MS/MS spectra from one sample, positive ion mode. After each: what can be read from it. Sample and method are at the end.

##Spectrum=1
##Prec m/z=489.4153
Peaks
85.104; I=7
89.058; I=5
100.121; I=6
101.060; I=5 <C5H9O2+>
125.134; I=6
149.130; I=5
175.141; I=4
177.128; I=6 <C12H17O+>
179.184; I=6
195.126; I=5
290.204; I=4
311.173; I=5
311.296; I=6 <C20H39O2+>
339.267; I=5
339.326; I=100 <C22H43O2+>
340.329; I=12
341.333; I=9
487.353; I=11
Assignment: Tentative composition C28H57O6+. (p = 0.60). Elutes at 8.7 min.
Ranked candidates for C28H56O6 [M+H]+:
- 0.14 CCCCCCCCC=CCCCCCCCCOCCOCCOCCOCCOCCO
- 0.86 not listed

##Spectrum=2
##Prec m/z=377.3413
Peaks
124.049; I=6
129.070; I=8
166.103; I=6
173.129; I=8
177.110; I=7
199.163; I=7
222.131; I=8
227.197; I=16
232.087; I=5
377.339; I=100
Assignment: Tentative composition C25H45O2+. This scan alone may not settle the call. Elutes at 8.7 min.

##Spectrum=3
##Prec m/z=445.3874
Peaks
85.100; I=9
91.056; I=14
98.982; I=7
117.090; I=7 <C6H13O2+>
149.137; I=7
151.096; I=7 <C6H15O4+>
181.157; I=7
208.038; I=7
213.158; I=7
226.054; I=8
339.327; I=100 <C22H43O2+>
340.328; I=44
359.028; I=7
389.337; I=9
410.362; I=6
417.380; I=7
427.336; I=6
427.383; I=9
Assignment: Tentative composition C26H53O5+. (p = 0.58). Elutes at 8.7 min.
Ranked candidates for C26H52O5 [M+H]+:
- 0.38 2-[2-(2-hydroxyethoxy)ethoxy]ethyl icosanoate, CCCCCCCCCCCCCCCCCCCC(=O)OCCOCCOCCO
- 0.06 2-[2-(2-hydroxyethoxy)ethoxy]ethyl 2,2-dihexyloctanoate, CCCCCCC(CCCCCC)(CCCCCC)C(=O)OCCOCCOCCO
- 0.56 not listed

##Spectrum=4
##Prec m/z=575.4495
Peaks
99.082; I=3
115.078; I=6
130.089; I=2
171.138; I=76 <C10H19O2+>
172.143; I=11
173.139; I=3
175.142; I=4
199.168; I=31 <C12H23O2+>
211.165; I=3
227.200; I=19 <C14H27O2+>
228.199; I=3
233.175; I=6 <C12H25O4+>
255.233; I=100 <C16H31O2+>
256.237; I=14
343.303; I=3
559.476; I=3
572.034; I=3
573.036; I=3
Assignment: Tentative composition C32H63O8+. (p = 0.64). Elutes at 8.7 min.
Ranked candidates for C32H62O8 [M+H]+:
- 0.16 CCCCCCCCCCCCCC(=O)OCCOCCOCCOCCOCCOC(=O)CCCCCCC (in silico)
- 0.84 not listed

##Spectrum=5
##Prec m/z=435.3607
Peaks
83.088; I=4
89.056; I=4
98.984; I=100 <H4O4P+>
116.995; I=11
135.007; I=3
157.102; I=3
179.003; I=3
197.001; I=3
216.149; I=3
228.997; I=5
267.173; I=13 <C12H28O4P+>
285.188; I=3
353.173; I=3
363.276; I=3
392.137; I=5
432.334; I=3
433.216; I=3
433.348; I=7
Assignment: [M+H]+ of C24H51O4P; best candidate, uncertain: Tris(2-ethylhexyl)phosphate, CCCCC(CC)COP(=O)(OCC(CC)CCCC)OCC(CC)CCCC. Likely class: Organic phosphoric acids and derivatives. This scan alone may not settle the call. (p = 0.53). Elutes at 8.7 min.
Ranked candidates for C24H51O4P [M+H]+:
- 0.53 Tris(2-ethylhexyl)phosphate, CCCCC(CC)COP(=O)(OCC(CC)CCCC)OCC(CC)CCCC
- 0.06 trioctyl phosphate, CCCCCCCCOP(=O)(OCCCCCCCC)OCCCCCCCC
- 0.41 not listed

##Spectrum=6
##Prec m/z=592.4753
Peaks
81.031; I=15
86.059; I=22
117.054; I=29 <C5H9O3+>
117.091; I=53 <C6H13O2+>
144.100; I=12
153.113; I=11
157.109; I=11
171.139; I=80
175.133; I=33 <C9H19O3+>
215.146; I=14
227.201; I=27 <C14H27O2+>
233.175; I=23 <C12H25O4+>
255.232; I=100 <C16H31O2+>
256.230; I=17
309.271; I=12
310.313; I=18
311.300; I=15
592.477; I=40 <C32H66NO8+ precursor>
Assignment: Tentative composition C32H66NO8+. This scan alone may not settle the call. (p = 0.75). Elutes at 8.7 min.

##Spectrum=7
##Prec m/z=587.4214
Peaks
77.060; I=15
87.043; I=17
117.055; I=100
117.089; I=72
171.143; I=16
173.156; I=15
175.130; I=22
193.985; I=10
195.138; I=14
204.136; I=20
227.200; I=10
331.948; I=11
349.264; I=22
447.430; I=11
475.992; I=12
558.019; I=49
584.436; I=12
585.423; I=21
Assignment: Fragments with one fitting formula: 117.055 C5H9O3+, 77.060 C3H9O2+. Elutes at 8.7 min.

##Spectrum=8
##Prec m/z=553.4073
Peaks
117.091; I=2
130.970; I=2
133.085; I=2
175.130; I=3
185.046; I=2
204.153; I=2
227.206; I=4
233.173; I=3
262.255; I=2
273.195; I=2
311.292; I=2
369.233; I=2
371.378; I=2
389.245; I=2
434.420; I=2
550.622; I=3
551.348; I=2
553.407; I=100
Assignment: Tentative composition C30H58NaO7+. Another ion of the same compound would help confirm this. Elutes at 8.7 min.

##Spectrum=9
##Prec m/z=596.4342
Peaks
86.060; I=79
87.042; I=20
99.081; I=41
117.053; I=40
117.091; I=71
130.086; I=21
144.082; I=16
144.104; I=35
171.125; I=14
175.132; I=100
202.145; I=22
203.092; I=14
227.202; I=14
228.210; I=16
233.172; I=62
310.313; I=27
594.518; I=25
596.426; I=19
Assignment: Fragments with one fitting formula: 144.082 C10H10N+, 99.081 C6H11O+, 86.060 C4H8NO+. Elutes at 8.7 min.

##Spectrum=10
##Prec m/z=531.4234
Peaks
87.044; I=3
108.086; I=2
117.091; I=8 <C6H13O2+>
136.119; I=2
171.138; I=11 <C10H19O2+>
172.140; I=4
175.146; I=3
179.894; I=2
191.229; I=4
199.170; I=100 <C12H23O2+>
200.174; I=8
227.201; I=93 <C14H27O2+>
228.203; I=15
229.206; I=3
255.230; I=15
256.241; I=5
291.204; I=2
311.293; I=3
Assignment: Tentative composition C30H59O7+. (p = 0.59). Elutes at 8.7 min.
Ranked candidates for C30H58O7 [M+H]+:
- 0.48 CCCCCCCCCCCC(=O)OCCOCCOCCOCCOC(=O)CCCCCCCCC
- 0.52 not listed

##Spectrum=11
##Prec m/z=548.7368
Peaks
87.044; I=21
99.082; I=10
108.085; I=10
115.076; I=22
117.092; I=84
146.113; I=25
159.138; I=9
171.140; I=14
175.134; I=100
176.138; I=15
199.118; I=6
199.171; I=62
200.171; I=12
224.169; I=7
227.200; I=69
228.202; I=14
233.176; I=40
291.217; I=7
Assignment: Fragments with one fitting formula: 117.092 C6H13O2+, 115.076 C6H11O2+, 87.044 C4H7O2+. Elutes at 8.7 min.

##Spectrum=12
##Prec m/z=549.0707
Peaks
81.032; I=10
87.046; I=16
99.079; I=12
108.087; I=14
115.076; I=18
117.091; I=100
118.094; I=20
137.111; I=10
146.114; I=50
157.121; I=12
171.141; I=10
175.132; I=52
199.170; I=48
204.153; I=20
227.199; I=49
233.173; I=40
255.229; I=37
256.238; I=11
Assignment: Fragments with one fitting formula: 115.076 C6H11O2+. Elutes at 8.8 min.

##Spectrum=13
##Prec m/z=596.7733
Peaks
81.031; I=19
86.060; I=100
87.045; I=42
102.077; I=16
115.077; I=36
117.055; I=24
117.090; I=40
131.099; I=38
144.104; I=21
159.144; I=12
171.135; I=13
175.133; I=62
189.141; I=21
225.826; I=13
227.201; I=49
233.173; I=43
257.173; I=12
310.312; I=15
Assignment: Fragments with one fitting formula: 117.055 C5H9O3+, 86.060 C4H8NO+. Elutes at 8.8 min.

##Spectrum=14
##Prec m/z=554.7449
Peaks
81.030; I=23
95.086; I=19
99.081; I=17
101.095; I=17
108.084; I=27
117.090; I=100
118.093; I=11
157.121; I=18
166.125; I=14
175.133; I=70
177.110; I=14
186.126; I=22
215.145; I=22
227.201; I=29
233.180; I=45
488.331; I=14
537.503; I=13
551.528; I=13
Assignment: Fragments with one fitting formula: 99.081 C6H11O+, 95.086 C7H11+. Elutes at 8.8 min.

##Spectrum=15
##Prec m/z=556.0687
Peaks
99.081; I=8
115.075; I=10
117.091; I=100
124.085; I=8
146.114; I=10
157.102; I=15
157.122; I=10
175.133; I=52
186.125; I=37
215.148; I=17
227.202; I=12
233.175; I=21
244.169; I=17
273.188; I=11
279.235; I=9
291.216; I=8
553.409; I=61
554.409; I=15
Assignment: Fragments with one fitting formula: 99.081 C6H11O+. Elutes at 8.8 min.

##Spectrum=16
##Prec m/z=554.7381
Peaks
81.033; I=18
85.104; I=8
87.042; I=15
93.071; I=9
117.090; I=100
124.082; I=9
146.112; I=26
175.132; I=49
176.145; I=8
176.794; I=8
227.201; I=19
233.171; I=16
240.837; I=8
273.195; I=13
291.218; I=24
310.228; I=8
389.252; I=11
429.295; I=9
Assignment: Fragments with one fitting formula: 93.071 C7H9+. Elutes at 8.8 min.

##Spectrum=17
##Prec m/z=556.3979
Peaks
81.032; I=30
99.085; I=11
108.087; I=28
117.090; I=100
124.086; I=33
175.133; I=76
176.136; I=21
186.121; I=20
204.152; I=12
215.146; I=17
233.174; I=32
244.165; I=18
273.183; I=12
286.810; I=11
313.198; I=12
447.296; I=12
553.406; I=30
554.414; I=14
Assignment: Tentative composition C34H54NO5+. This scan alone may not settle the call. Elutes at 8.8 min.

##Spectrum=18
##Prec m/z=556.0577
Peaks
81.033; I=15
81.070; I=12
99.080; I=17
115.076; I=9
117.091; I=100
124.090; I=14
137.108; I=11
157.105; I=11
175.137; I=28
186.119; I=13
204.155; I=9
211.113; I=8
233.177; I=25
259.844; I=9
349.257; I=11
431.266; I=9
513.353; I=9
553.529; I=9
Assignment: Fragments with one fitting formula: 137.108 C8H13N2+, 115.076 C6H11O2+, 81.070 C6H9+. Elutes at 8.8 min.

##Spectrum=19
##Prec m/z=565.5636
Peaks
117.088; I=8
175.136; I=7
204.158; I=5
233.172; I=4
250.166; I=3
281.297; I=14 <C18H37N2+>
282.280; I=67 <C18H36NO+>
283.284; I=13
284.282; I=2
299.306; I=10 <C18H39N2O+>
300.312; I=5
309.330; I=8
310.311; I=83 <C20H40NO+>
311.311; I=14
312.321; I=3
327.332; I=14
563.352; I=3
565.565; I=100 <C36H73N2O2+ precursor>
Assignment: Likely N-[2-(hexadecanoylamino)ethyl]octadecanamide, CCCCCCCCCCCCCCCCCC(=O)NCCNC(=O)CCCCCCCCCCCCCCC or a close isomer (C36H72N2O2, [M+H]+). (p = 0.71). Elutes at 8.8 min.
Ranked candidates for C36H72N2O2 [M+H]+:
- 0.71 N-[2-(hexadecanoylamino)ethyl]octadecanamide, CCCCCCCCCCCCCCCCCC(=O)NCCNC(=O)CCCCCCCCCCCCCCC
- 0.29 not listed

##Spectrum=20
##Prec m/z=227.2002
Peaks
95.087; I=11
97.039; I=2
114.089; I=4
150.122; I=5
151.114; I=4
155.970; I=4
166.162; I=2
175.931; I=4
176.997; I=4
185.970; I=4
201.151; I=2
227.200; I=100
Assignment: Tentative composition C14H27O2+. Elutes at 9.0 min.

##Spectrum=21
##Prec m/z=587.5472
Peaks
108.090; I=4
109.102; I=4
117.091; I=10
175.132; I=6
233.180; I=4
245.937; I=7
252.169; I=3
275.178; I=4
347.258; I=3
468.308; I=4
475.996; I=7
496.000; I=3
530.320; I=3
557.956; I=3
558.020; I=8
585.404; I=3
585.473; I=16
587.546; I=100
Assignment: Fragments with one fitting formula: 109.102 C8H13+. Elutes at 9.0 min.

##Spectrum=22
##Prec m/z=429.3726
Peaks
85.102; I=3
137.137; I=2
149.098; I=6
156.136; I=2
163.111; I=10 <C11H15O+>
165.091; I=48 <C10H13O2+>
166.096; I=4
177.093; I=11
177.221; I=3
191.107; I=6 <C12H15O2+>
201.127; I=5 <C14H17O+>
205.120; I=6
207.143; I=3
277.291; I=3
373.311; I=3 <C25H41O2+ (loss of C4H8)>
411.369; I=6
427.302; I=16
429.372; I=100 <C29H49O2+ precursor>
Assignment: Ion formula C29H49O2+; adduct and structure open. This scan alone may not settle the call. (p = 0.97). Elutes at 9.1 min.

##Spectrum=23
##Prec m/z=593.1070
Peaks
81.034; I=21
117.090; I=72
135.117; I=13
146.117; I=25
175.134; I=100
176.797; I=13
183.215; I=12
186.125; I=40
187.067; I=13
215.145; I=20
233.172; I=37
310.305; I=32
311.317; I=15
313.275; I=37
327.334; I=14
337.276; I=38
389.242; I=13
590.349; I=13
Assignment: Fragments with one fitting formula: 135.117 C10H15+, 81.034 C5H5O+. Elutes at 9.1 min.

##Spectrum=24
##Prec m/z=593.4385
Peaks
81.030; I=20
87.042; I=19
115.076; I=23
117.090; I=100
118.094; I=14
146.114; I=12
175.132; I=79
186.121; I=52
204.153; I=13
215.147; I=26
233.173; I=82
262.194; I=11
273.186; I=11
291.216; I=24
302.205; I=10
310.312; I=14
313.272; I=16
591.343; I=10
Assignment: Fragments with one fitting formula: 115.076 C6H11O2+. Elutes at 9.1 min.

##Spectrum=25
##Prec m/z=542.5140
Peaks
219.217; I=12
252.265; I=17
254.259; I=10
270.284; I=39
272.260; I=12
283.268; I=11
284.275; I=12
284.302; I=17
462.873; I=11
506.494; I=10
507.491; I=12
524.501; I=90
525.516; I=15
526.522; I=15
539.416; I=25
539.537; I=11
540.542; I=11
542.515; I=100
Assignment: Likely the lipid Cer 33:0;O3 (C33H67NO4, [M+H]+). Elutes at 9.1 min.

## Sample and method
Organism or sample type: Homo sapiens
Instrument: maXis
Preparation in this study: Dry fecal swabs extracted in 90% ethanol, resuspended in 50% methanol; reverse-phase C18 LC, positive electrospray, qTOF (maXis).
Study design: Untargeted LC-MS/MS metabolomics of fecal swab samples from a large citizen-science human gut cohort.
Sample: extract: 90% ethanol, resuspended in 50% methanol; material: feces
Dataset: AmericanGut3K dataset
Keywords: Fecal
